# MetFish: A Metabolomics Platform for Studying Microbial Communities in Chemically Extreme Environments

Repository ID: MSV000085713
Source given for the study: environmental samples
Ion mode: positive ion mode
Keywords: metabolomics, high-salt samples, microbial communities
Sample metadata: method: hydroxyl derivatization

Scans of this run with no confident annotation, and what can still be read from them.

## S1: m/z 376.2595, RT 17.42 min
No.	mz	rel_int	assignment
1	57.071	4	C4H9+ (piece *C(C)(C)C)
2	209.129	4	C11H17N2O2+ loss of C10H17NO
3	210.113	1	C11H16NO3+ loss of C10H18N2
4	218.129	1
5	275.175	2
6	292.202	5	C16H26N3O2+ (piece *Nc1cc(NC(=O)C(C)(C)C)cc(NC(=O)C(C)(C)C)c1)
7	293.186	10
8	294.190	1
9	302.187	15	C17H24N3O2+ loss of C4H10O
10	303.190	1
11	358.250	3	C21H32N3O2+ loss of H2O
12	376.260	100	C21H34N3O3+ (precursor)
Identity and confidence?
[M+H]+ of C21H33N3O3, probably CC(C)(C)C(=O)Nc1cc(NC(=O)C(C)(C)C)cc(NC(=O)C(C)(C)C)c1. Estimated probability 0.76.
Ranked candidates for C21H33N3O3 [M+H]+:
0.76 CC(C)(C)C(=O)Nc1cc(NC(=O)C(C)(C)C)cc(NC(=O)C(C)(C)C)c1
0.24 something else

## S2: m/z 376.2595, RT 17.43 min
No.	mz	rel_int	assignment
1	57.071	4	C4H9+ (piece *C(C)(C)C)
2	209.129	4	C11H17N2O2+ loss of C10H17NO
3	218.129	1	C12H16N3O+ loss of C9H18O2
4	219.113	1
5	275.176	2	C16H23N2O2+ (piece *c1cc(NC(=O)C(C)(C)C)cc(NC(=O)C(C)(C)C)c1)
6	292.202	5	C16H26N3O2+ (piece *Nc1cc(NC(=O)C(C)(C)C)cc(NC(=O)C(C)(C)C)c1)
7	293.186	11
8	294.189	1
9	302.187	16	C17H24N3O2+ loss of C4H10O
10	303.190	2
11	358.249	3	C21H32N3O2+ loss of H2O
12	376.260	100	C21H34N3O3+ (precursor)
What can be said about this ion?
[M+H]+ of C21H33N3O3, probably CC(C)(C)C(=O)Nc1cc(NC(=O)C(C)(C)C)cc(NC(=O)C(C)(C)C)c1. Estimated probability 0.76.
Ranked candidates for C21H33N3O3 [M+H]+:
0.76 CC(C)(C)C(=O)Nc1cc(NC(=O)C(C)(C)C)cc(NC(=O)C(C)(C)C)c1
0.24 something else

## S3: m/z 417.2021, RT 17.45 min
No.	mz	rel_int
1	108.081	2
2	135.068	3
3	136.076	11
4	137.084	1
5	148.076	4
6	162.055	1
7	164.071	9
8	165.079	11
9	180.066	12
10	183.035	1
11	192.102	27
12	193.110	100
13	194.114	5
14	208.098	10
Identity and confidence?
Formula candidates: C22H29N2O6+ (92% of fragment height). Top candidate: [M+H]+ of C22H28N2O6. Under C22H29N2O6+: fragment formulas: 208.098 C11H14NO3+, 192.102 C11H14NO2+, 180.066 C9H10NO3+, 164.071 C9H10NO2+, 148.076 C9H10NO+, 136.076 C8H10NO+.

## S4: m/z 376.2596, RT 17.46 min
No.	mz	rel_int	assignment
1	57.071	4	C4H9+ (piece *C(C)(C)C)
2	209.129	5	C11H17N2O2+ loss of C10H17NO
3	210.113	1
4	218.129	1
5	275.176	2
6	292.203	6	C16H26N3O2+ (piece *Nc1cc(NC(=O)C(C)(C)C)cc(NC(=O)C(C)(C)C)c1)
7	293.186	12
8	294.190	1
9	302.187	16	C17H24N3O2+ loss of C4H10O
10	303.191	1
11	358.249	2
12	376.260	100	C21H34N3O3+ (precursor)
Annotation?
[M+H]+ of C21H33N3O3, probably CC(C)(C)C(=O)Nc1cc(NC(=O)C(C)(C)C)cc(NC(=O)C(C)(C)C)c1. Estimated probability 0.76.
Ranked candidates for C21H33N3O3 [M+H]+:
0.76 CC(C)(C)C(=O)Nc1cc(NC(=O)C(C)(C)C)cc(NC(=O)C(C)(C)C)c1
0.24 something else

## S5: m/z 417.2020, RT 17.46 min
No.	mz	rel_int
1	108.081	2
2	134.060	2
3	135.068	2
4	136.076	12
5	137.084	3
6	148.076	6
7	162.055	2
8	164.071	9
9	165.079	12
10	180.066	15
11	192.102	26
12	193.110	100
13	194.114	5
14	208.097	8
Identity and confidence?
Formula candidates: C22H29N2O6+ (93% of fragment height). Top candidate: [M+H]+ of C22H28N2O6. Under C22H29N2O6+: peaks explained: 208.097 C11H14NO3+, 192.102 C11H14NO2+, 180.066 C9H10NO3+, 164.071 C9H10NO2+, 148.076 C9H10NO+, 136.076 C8H10NO+.

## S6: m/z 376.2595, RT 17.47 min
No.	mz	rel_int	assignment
1	57.071	5	C4H9+ (piece *C(C)(C)C)
2	209.129	4	C11H17N2O2+ loss of C10H17NO
3	210.113	1
4	219.114	1	C12H15N2O2+ loss of C9H19NO
5	275.176	2	C16H23N2O2+ (piece *c1cc(NC(=O)C(C)(C)C)cc(NC(=O)C(C)(C)C)c1)
6	292.202	6
7	293.186	11
8	294.190	1
9	302.187	16	C17H24N3O2+ loss of C4H10O
10	303.190	2
11	358.249	3	C21H32N3O2+ loss of H2O
12	376.260	100	C21H34N3O3+ (precursor)
What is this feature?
[M+H]+ of C21H33N3O3, probably CC(C)(C)C(=O)Nc1cc(NC(=O)C(C)(C)C)cc(NC(=O)C(C)(C)C)c1. Likely class: Benzene and substituted derivatives. Estimated probability 0.76.
Ranked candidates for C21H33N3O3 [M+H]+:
0.76 CC(C)(C)C(=O)Nc1cc(NC(=O)C(C)(C)C)cc(NC(=O)C(C)(C)C)c1
0.24 something else

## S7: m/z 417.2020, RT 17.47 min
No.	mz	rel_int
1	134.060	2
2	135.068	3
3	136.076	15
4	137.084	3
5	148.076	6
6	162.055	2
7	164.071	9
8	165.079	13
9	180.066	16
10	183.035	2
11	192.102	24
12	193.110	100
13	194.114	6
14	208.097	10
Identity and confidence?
Formula candidates: C22H29N2O6+ (91% of fragment height). Top candidate: [M+H]+ of C22H28N2O6. Under C22H29N2O6+: assigned ions: 208.097 C11H14NO3+, 192.102 C11H14NO2+, 180.066 C9H10NO3+, 164.071 C9H10NO2+, 148.076 C9H10NO+, 136.076 C8H10NO+.

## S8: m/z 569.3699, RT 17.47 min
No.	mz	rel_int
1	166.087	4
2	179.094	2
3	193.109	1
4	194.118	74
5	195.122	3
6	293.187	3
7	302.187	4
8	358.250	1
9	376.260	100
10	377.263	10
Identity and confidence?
Formula candidates: C32H49N4O5+ (90% of fragment height).

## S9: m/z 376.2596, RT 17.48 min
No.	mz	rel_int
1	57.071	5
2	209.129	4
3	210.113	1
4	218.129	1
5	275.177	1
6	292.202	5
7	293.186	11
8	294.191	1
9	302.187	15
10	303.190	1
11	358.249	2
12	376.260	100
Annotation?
Composition C21H34N3O3+; not identified further.

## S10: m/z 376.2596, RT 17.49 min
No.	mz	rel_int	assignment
1	57.071	4	C4H9+ (piece *C(C)(C)C)
2	209.129	4	C11H17N2O2+ loss of C10H17NO
3	275.175	2
4	292.202	6
5	293.186	11
6	294.190	1
7	302.187	16	C17H24N3O2+ loss of C4H10O
8	303.190	1
9	358.250	3	C21H32N3O2+ loss of H2O
10	376.260	100	C21H34N3O3+ (precursor)
What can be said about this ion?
[M+H]+ of C21H33N3O3, probably CC(C)(C)C(=O)Nc1cc(NC(=O)C(C)(C)C)cc(NC(=O)C(C)(C)C)c1. Estimated probability 0.76.
Ranked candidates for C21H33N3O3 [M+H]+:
0.76 CC(C)(C)C(=O)Nc1cc(NC(=O)C(C)(C)C)cc(NC(=O)C(C)(C)C)c1
0.24 something else

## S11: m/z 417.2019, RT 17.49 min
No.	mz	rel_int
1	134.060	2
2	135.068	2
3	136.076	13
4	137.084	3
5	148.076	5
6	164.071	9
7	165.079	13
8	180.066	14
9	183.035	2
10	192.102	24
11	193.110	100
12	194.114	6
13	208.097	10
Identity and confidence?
Formula candidates: C22H29N2O6+ (91% of fragment height). Top candidate: [M+H]+ of C22H28N2O6. Under C22H29N2O6+: assigned ions: 208.097 C11H14NO3+, 192.102 C11H14NO2+, 180.066 C9H10NO3+, 164.071 C9H10NO2+, 148.076 C9H10NO+, 136.076 C8H10NO+.

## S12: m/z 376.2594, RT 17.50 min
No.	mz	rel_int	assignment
1	57.071	4	C4H9+ (piece *C(C)(C)C)
2	209.129	5	C11H17N2O2+ loss of C10H17NO
3	210.112	1
4	219.113	1
5	275.175	1
6	292.202	6
7	293.186	11
8	294.190	1
9	302.187	16	C17H24N3O2+ loss of C4H10O
10	303.191	1
11	358.250	3	C21H32N3O2+ loss of H2O
12	376.260	100	C21H34N3O3+ (precursor)
What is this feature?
[M+H]+ of C21H33N3O3, probably CC(C)(C)C(=O)Nc1cc(NC(=O)C(C)(C)C)cc(NC(=O)C(C)(C)C)c1. Estimated probability 0.76.
Ranked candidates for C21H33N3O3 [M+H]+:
0.76 CC(C)(C)C(=O)Nc1cc(NC(=O)C(C)(C)C)cc(NC(=O)C(C)(C)C)c1
0.24 something else

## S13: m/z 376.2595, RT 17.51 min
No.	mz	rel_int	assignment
1	57.071	4	C4H9+ (piece *C(C)(C)C)
2	209.129	4	C11H17N2O2+ loss of C10H17NO
3	275.175	2
4	292.202	5	C16H26N3O2+ (piece *Nc1cc(NC(=O)C(C)(C)C)cc(NC(=O)C(C)(C)C)c1)
5	293.186	9
6	302.187	16	C17H24N3O2+ loss of C4H10O
7	303.191	2
8	358.250	3	C21H32N3O2+ loss of H2O
9	376.260	100	C21H34N3O3+ (precursor)
What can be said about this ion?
[M+H]+ of C21H33N3O3, probably CC(C)(C)C(=O)Nc1cc(NC(=O)C(C)(C)C)cc(NC(=O)C(C)(C)C)c1. Estimated probability 0.76.
Ranked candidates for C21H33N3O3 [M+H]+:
0.76 CC(C)(C)C(=O)Nc1cc(NC(=O)C(C)(C)C)cc(NC(=O)C(C)(C)C)c1
0.24 something else

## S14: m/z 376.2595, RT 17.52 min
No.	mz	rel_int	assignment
1	57.071	5	C4H9+ (piece *C(C)(C)C)
2	209.129	4	C11H17N2O2+ loss of C10H17NO
3	210.113	1
4	218.129	1
5	275.176	1	C16H23N2O2+ (piece *c1cc(NC(=O)C(C)(C)C)cc(NC(=O)C(C)(C)C)c1)
6	292.202	5	C16H26N3O2+ (piece *Nc1cc(NC(=O)C(C)(C)C)cc(NC(=O)C(C)(C)C)c1)
7	293.186	10
8	294.189	1
9	302.187	16	C17H24N3O2+ loss of C4H10O
10	303.190	2
11	358.250	3	C21H32N3O2+ loss of H2O
12	359.253	1
13	376.260	100	C21H34N3O3+ (precursor)
Which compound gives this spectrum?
[M+H]+ of C21H33N3O3, probably CC(C)(C)C(=O)Nc1cc(NC(=O)C(C)(C)C)cc(NC(=O)C(C)(C)C)c1. Estimated probability 0.76.
Ranked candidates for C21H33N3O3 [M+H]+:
0.76 CC(C)(C)C(=O)Nc1cc(NC(=O)C(C)(C)C)cc(NC(=O)C(C)(C)C)c1
0.24 something else

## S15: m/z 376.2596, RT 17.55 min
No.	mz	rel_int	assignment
1	57.071	5	C4H9+ (piece *C(C)(C)C)
2	209.129	4	C11H17N2O2+ loss of C10H17NO
3	210.112	1
4	275.176	1	C16H23N2O2+ (piece *c1cc(NC(=O)C(C)(C)C)cc(NC(=O)C(C)(C)C)c1)
5	292.202	5
6	293.186	10
7	294.189	1
8	302.187	16	C17H24N3O2+ loss of C4H10O
9	303.190	2
10	358.249	3
11	376.260	100	C21H34N3O3+ (precursor)
Best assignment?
[M+H]+ of C21H33N3O3, probably CC(C)(C)C(=O)Nc1cc(NC(=O)C(C)(C)C)cc(NC(=O)C(C)(C)C)c1. Estimated probability 0.76.
Ranked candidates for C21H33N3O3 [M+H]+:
0.76 CC(C)(C)C(=O)Nc1cc(NC(=O)C(C)(C)C)cc(NC(=O)C(C)(C)C)c1
0.24 something else

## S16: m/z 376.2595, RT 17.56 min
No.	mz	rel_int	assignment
1	57.071	5	C4H9+ (piece *C(C)(C)C)
2	209.129	5	C11H17N2O2+ loss of C10H17NO
3	275.176	1	C16H23N2O2+ (piece *c1cc(NC(=O)C(C)(C)C)cc(NC(=O)C(C)(C)C)c1)
4	292.202	6	C16H26N3O2+ (piece *Nc1cc(NC(=O)C(C)(C)C)cc(NC(=O)C(C)(C)C)c1)
5	293.186	12
6	294.189	1
7	302.187	19	C17H24N3O2+ loss of C4H10O
8	303.190	1
9	358.250	3	C21H32N3O2+ loss of H2O
10	376.260	100	C21H34N3O3+ (precursor)
Annotation?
[M+H]+ of C21H33N3O3, probably CC(C)(C)C(=O)Nc1cc(NC(=O)C(C)(C)C)cc(NC(=O)C(C)(C)C)c1. Estimated probability 0.76.
Ranked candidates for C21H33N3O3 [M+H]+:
0.76 CC(C)(C)C(=O)Nc1cc(NC(=O)C(C)(C)C)cc(NC(=O)C(C)(C)C)c1
0.24 something else

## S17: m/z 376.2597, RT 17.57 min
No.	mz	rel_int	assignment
1	57.071	4	C4H9+ (piece *C(C)(C)C)
2	209.129	5	C11H17N2O2+ loss of C10H17NO
3	275.175	2
4	292.203	5	C16H26N3O2+ (piece *Nc1cc(NC(=O)C(C)(C)C)cc(NC(=O)C(C)(C)C)c1)
5	293.186	10
6	294.190	1
7	302.187	16	C17H24N3O2+ loss of C4H10O
8	303.190	2
9	358.249	3	C21H32N3O2+ loss of H2O
10	376.260	100	C21H34N3O3+ (precursor)
What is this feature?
[M+H]+ of C21H33N3O3, probably CC(C)(C)C(=O)Nc1cc(NC(=O)C(C)(C)C)cc(NC(=O)C(C)(C)C)c1. Likely class: Benzene and substituted derivatives. Estimated probability 0.76.
Ranked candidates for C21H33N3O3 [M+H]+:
0.76 CC(C)(C)C(=O)Nc1cc(NC(=O)C(C)(C)C)cc(NC(=O)C(C)(C)C)c1
0.24 something else

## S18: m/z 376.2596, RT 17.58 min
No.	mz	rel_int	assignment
1	57.071	4	C4H9+ (piece *C(C)(C)C)
2	209.129	5	C11H17N2O2+ loss of C10H17NO
3	210.113	1
4	218.129	1
5	275.176	2	C16H23N2O2+ (piece *c1cc(NC(=O)C(C)(C)C)cc(NC(=O)C(C)(C)C)c1)
6	292.202	6	C16H26N3O2+ (piece *Nc1cc(NC(=O)C(C)(C)C)cc(NC(=O)C(C)(C)C)c1)
7	293.186	10
8	294.190	1
9	302.187	17	C17H24N3O2+ loss of C4H10O
10	303.190	1
11	358.249	3
12	376.260	100	C21H34N3O3+ (precursor)
What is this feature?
[M+H]+ of C21H33N3O3, probably CC(C)(C)C(=O)Nc1cc(NC(=O)C(C)(C)C)cc(NC(=O)C(C)(C)C)c1. Likely class: Benzene and substituted derivatives. Estimated probability 0.76.
Ranked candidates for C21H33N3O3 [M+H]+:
0.76 CC(C)(C)C(=O)Nc1cc(NC(=O)C(C)(C)C)cc(NC(=O)C(C)(C)C)c1
0.24 something else

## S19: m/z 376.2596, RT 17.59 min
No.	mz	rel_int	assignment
1	57.071	4	C4H9+ (piece *C(C)(C)C)
2	209.129	5	C11H17N2O2+ loss of C10H17NO
3	210.113	1	C11H16NO3+ loss of C10H18N2
4	275.175	1
5	292.203	7	C16H26N3O2+ (piece *Nc1cc(NC(=O)C(C)(C)C)cc(NC(=O)C(C)(C)C)c1)
6	293.186	11
7	294.190	1
8	302.187	17	C17H24N3O2+ loss of C4H10O
9	303.191	1
10	358.249	2	C21H32N3O2+ loss of H2O
11	376.260	100	C21H34N3O3+ (precursor)
Annotation?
[M+H]+ of C21H33N3O3, probably CC(C)(C)C(=O)Nc1cc(NC(=O)C(C)(C)C)cc(NC(=O)C(C)(C)C)c1. Likely class: Benzene and substituted derivatives. Estimated probability 0.76.
Ranked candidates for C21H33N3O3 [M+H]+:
0.76 CC(C)(C)C(=O)Nc1cc(NC(=O)C(C)(C)C)cc(NC(=O)C(C)(C)C)c1
0.24 something else

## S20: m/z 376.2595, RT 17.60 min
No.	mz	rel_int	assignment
1	57.071	4	C4H9+ (piece *C(C)(C)C)
2	209.129	4	C11H17N2O2+ loss of C10H17NO
3	210.112	1
4	275.176	2	C16H23N2O2+ (piece *c1cc(NC(=O)C(C)(C)C)cc(NC(=O)C(C)(C)C)c1)
5	292.202	5	C16H26N3O2+ (piece *Nc1cc(NC(=O)C(C)(C)C)cc(NC(=O)C(C)(C)C)c1)
6	293.186	11
7	294.191	1
8	302.187	15	C17H24N3O2+ loss of C4H10O
9	303.190	1
10	358.250	3	C21H32N3O2+ loss of H2O
11	376.260	100	C21H34N3O3+ (precursor)
What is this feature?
[M+H]+ of C21H33N3O3, probably CC(C)(C)C(=O)Nc1cc(NC(=O)C(C)(C)C)cc(NC(=O)C(C)(C)C)c1. Likely class: Benzene and substituted derivatives. Estimated probability 0.76.
Ranked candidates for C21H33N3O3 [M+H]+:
0.76 CC(C)(C)C(=O)Nc1cc(NC(=O)C(C)(C)C)cc(NC(=O)C(C)(C)C)c1
0.24 something else

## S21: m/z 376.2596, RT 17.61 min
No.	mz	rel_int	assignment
1	57.071	5	C4H9+ (piece *C(C)(C)C)
2	209.129	5	C11H17N2O2+ loss of C10H17NO
3	275.176	1	C16H23N2O2+ (piece *c1cc(NC(=O)C(C)(C)C)cc(NC(=O)C(C)(C)C)c1)
4	292.203	6	C16H26N3O2+ (piece *Nc1cc(NC(=O)C(C)(C)C)cc(NC(=O)C(C)(C)C)c1)
5	293.186	10
6	294.191	1
7	302.187	15	C17H24N3O2+ loss of C4H10O
8	303.190	1
9	358.249	3
10	376.260	100	C21H34N3O3+ (precursor)
Which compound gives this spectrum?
[M+H]+ of C21H33N3O3, probably CC(C)(C)C(=O)Nc1cc(NC(=O)C(C)(C)C)cc(NC(=O)C(C)(C)C)c1. Estimated probability 0.76.
Ranked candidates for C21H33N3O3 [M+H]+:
0.76 CC(C)(C)C(=O)Nc1cc(NC(=O)C(C)(C)C)cc(NC(=O)C(C)(C)C)c1
0.24 something else

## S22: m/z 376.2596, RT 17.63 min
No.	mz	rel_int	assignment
1	57.071	4	C4H9+ (piece *C(C)(C)C)
2	209.129	4	C11H17N2O2+ loss of C10H17NO
3	275.177	2	C16H23N2O2+ (piece *c1cc(NC(=O)C(C)(C)C)cc(NC(=O)C(C)(C)C)c1)
4	292.202	6	C16H26N3O2+ (piece *Nc1cc(NC(=O)C(C)(C)C)cc(NC(=O)C(C)(C)C)c1)
5	293.186	10
6	294.190	1
7	302.187	16	C17H24N3O2+ loss of C4H10O
8	303.189	1
9	358.249	2	C21H32N3O2+ loss of H2O
10	376.260	100	C21H34N3O3+ (precursor)
What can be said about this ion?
[M+H]+ of C21H33N3O3, probably CC(C)(C)C(=O)Nc1cc(NC(=O)C(C)(C)C)cc(NC(=O)C(C)(C)C)c1. Estimated probability 0.76.
Ranked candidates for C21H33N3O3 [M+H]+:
0.76 CC(C)(C)C(=O)Nc1cc(NC(=O)C(C)(C)C)cc(NC(=O)C(C)(C)C)c1
0.24 something else

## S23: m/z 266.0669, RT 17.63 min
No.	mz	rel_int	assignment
1	81.071	7	C6H9+ loss of C7H7NOS2
2	87.045	3
3	91.032	7
4	109.101	2
5	119.994	1
6	167.994	100	C7H6NS2+ loss of C6H10O
7	168.997	5
8	176.053	1
9	193.110	1
10	248.056	13	C13H14NS2+ loss of H2O
11	249.061	1
12	266.067	19	C13H16NOS2+ (precursor)
Annotation?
Tentatively 2-(1,3-benzothiazol-2-ylsulfanyl)cyclohexan-1-ol, OC1CCCCC1Sc1nc2ccccc2s1 or a related isomer (C13H15NOS2, [M+H]+). Estimated probability 0.52.
Ranked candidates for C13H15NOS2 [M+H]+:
0.40 2-(1,3-benzothiazol-2-ylsulfanyl)cyclohexan-1-ol, OC1CCCCC1Sc1nc2ccccc2s1
0.60 something else

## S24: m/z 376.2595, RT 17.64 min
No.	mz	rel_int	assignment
1	57.071	4	C4H9+ (piece *C(C)(C)C)
2	209.129	4	C11H17N2O2+ loss of C10H17NO
3	275.176	1
4	292.202	5
5	293.186	11
6	294.190	1
7	302.187	17	C17H24N3O2+ loss of C4H10O
8	303.190	1
9	358.249	3
10	376.260	100	C21H34N3O3+ (precursor)
Annotation?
[M+H]+ of C21H33N3O3, probably CC(C)(C)C(=O)Nc1cc(NC(=O)C(C)(C)C)cc(NC(=O)C(C)(C)C)c1. Estimated probability 0.76.
Ranked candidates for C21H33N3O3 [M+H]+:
0.76 CC(C)(C)C(=O)Nc1cc(NC(=O)C(C)(C)C)cc(NC(=O)C(C)(C)C)c1
0.24 something else

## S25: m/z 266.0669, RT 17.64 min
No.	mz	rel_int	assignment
1	81.071	8	C6H9+ loss of C7H7NOS2
2	87.045	2
3	91.032	5
4	109.102	1
5	119.994	1
6	167.994	100	C7H6NS2+ loss of C6H10O
7	168.997	5
8	248.057	12	C13H14NS2+ loss of H2O
9	249.060	1
10	266.067	20	C13H16NOS2+ (precursor)
Identity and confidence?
Tentatively 2-(1,3-benzothiazol-2-ylsulfanyl)cyclohexan-1-ol, OC1CCCCC1Sc1nc2ccccc2s1 or a related isomer (C13H15NOS2, [M+H]+). Estimated probability 0.52.
Ranked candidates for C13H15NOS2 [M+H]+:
0.40 2-(1,3-benzothiazol-2-ylsulfanyl)cyclohexan-1-ol, OC1CCCCC1Sc1nc2ccccc2s1
0.60 something else

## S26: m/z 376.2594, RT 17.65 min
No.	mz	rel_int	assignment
1	57.071	5	C4H9+ (piece *C(C)(C)C)
2	209.129	4	C11H17N2O2+ loss of C10H17NO
3	218.129	1	C12H16N3O+ loss of C9H18O2
4	275.175	1
5	292.203	6	C16H26N3O2+ (piece *Nc1cc(NC(=O)C(C)(C)C)cc(NC(=O)C(C)(C)C)c1)
6	293.186	10
7	302.187	17	C17H24N3O2+ loss of C4H10O
8	303.189	1
9	358.250	3	C21H32N3O2+ loss of H2O
10	376.260	100	C21H34N3O3+ (precursor)
What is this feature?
[M+H]+ of C21H33N3O3, probably CC(C)(C)C(=O)Nc1cc(NC(=O)C(C)(C)C)cc(NC(=O)C(C)(C)C)c1. Estimated probability 0.76.
Ranked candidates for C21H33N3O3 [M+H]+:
0.76 CC(C)(C)C(=O)Nc1cc(NC(=O)C(C)(C)C)cc(NC(=O)C(C)(C)C)c1
0.24 something else

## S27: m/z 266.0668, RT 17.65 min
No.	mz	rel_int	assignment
1	81.071	8	C6H9+ loss of C7H7NOS2
2	87.045	2
3	91.032	4
4	167.994	100	C7H6NS2+ loss of C6H10O
5	168.997	6
6	248.056	13
7	249.059	1
8	266.067	21	C13H16NOS2+ (precursor)
Annotation?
Tentatively 2-(1,3-benzothiazol-2-ylsulfanyl)cyclohexan-1-ol, OC1CCCCC1Sc1nc2ccccc2s1 or a related isomer (C13H15NOS2, [M+H]+). Estimated probability 0.52.
Ranked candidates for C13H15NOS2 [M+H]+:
0.40 2-(1,3-benzothiazol-2-ylsulfanyl)cyclohexan-1-ol, OC1CCCCC1Sc1nc2ccccc2s1
0.60 something else

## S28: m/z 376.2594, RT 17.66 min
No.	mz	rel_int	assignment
1	57.071	4	C4H9+ (piece *C(C)(C)C)
2	209.129	4	C11H17N2O2+ loss of C10H17NO
3	275.175	1
4	292.202	5
5	293.186	10
6	294.189	1
7	302.187	16	C17H24N3O2+ loss of C4H10O
8	303.190	1
9	358.249	3	C21H32N3O2+ loss of H2O
10	376.260	100	C21H34N3O3+ (precursor)
What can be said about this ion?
[M+H]+ of C21H33N3O3, probably CC(C)(C)C(=O)Nc1cc(NC(=O)C(C)(C)C)cc(NC(=O)C(C)(C)C)c1. Likely class: Benzene and substituted derivatives. Estimated probability 0.76.
Ranked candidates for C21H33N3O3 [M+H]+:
0.76 CC(C)(C)C(=O)Nc1cc(NC(=O)C(C)(C)C)cc(NC(=O)C(C)(C)C)c1
0.24 something else

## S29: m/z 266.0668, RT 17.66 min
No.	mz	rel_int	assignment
1	81.071	8	C6H9+ loss of C7H7NOS2
2	87.045	2
3	91.032	3
4	167.994	100	C7H6NS2+ loss of C6H10O
5	168.997	4
6	248.056	13
7	249.059	1
8	266.067	17	C13H16NOS2+ (precursor)
Annotation?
Tentatively 2-(1,3-benzothiazol-2-ylsulfanyl)cyclohexan-1-ol, OC1CCCCC1Sc1nc2ccccc2s1 or a related isomer (C13H15NOS2, [M+H]+). Likely class: Benzothiazoles. Estimated probability 0.52.
Ranked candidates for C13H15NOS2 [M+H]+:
0.40 2-(1,3-benzothiazol-2-ylsulfanyl)cyclohexan-1-ol, OC1CCCCC1Sc1nc2ccccc2s1
0.60 something else
